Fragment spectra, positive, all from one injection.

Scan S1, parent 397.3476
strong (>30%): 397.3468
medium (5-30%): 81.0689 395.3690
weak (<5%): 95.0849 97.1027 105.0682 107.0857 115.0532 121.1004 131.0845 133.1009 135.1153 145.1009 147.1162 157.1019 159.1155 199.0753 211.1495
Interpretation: Composition C28H45O+; not identified further. RT 9.4 min.

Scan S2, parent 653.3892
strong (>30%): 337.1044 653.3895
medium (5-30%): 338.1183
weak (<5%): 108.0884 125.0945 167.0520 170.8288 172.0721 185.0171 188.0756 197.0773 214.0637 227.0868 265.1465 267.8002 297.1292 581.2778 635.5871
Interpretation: Tentative composition C35H57O11+. This scan alone may not settle the call. RT 9.3 min.

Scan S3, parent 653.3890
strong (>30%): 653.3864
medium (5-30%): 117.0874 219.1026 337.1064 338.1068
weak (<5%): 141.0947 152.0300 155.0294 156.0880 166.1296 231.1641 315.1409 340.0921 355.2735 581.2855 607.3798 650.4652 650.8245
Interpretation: Tentative composition C35H57O11+. This scan alone may not settle the call. RT 9.3 min.

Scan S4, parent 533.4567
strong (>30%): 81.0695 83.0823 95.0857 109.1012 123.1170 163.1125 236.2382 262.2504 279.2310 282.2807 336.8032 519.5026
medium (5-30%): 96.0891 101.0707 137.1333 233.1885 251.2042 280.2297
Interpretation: Tentative composition C34H61O4+. Much of the strong signal is not assigned to this ion. RT 9.3 min.

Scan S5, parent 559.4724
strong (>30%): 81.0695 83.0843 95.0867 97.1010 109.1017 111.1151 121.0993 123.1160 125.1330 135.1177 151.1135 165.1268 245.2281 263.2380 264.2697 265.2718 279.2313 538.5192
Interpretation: Fragments with one fitting formula: 125.1330 C9H17+, 109.1017 C8H13+, 97.1010 C7H13+, 81.0695 C6H9+. RT 9.4 min.

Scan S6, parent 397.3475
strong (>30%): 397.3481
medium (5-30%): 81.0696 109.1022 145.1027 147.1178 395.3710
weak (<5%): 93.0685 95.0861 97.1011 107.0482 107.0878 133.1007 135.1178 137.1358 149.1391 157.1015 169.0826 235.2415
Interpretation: Tentative composition C28H45O+. RT 9.4 min.

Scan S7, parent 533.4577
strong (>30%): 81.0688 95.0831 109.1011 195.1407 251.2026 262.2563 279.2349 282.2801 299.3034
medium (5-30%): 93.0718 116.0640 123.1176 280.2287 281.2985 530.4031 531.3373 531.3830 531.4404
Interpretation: Tentative composition C34H61O4+. Much of the strong signal is not assigned to this ion. RT 9.3 min.

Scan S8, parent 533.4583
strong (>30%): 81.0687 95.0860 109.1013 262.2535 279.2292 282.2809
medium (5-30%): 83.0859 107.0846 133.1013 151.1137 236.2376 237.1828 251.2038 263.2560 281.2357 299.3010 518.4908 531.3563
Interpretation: Fragments with one fitting formula: 133.1013 C10H13+, 109.1013 C8H13+, 95.0860 C7H11+, 83.0859 C6H11+. RT 9.3 min.

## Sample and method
Organism: Homo sapiens
Acquired on: maXis
Material: stool
Recent antibiotic use: <1 month
Extract: ethanol extraction
Clinical group: rotavirus vaccine non-responder
Study: CMI - UVA Fecal Metabolomics 10.11.2018
Tags: CMI, GNPS, Fecal, Metabolomics
Repository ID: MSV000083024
